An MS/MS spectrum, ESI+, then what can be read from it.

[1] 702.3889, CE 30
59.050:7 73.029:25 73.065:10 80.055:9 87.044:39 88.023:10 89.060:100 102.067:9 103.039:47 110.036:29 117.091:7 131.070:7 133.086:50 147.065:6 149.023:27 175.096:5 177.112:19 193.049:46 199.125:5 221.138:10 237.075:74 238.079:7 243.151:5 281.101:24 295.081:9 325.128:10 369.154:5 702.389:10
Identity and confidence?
Fragments with one fitting formula: 131.070 C6H11O3+, 117.091 C6H13O2+, 103.039 C4H7O3+, 89.060 C4H9O2+, 87.044 C4H7O2+, 73.065 C4H9O+, 73.029 C3H5O2+, 59.050 C3H7O+. Often a marker: 89.060 (polyethylene glycol unit); isomers are possible. No formula scored well. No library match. Eluted at 666 s.

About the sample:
MS platform: Thermo Scientific Q Exactive Plus
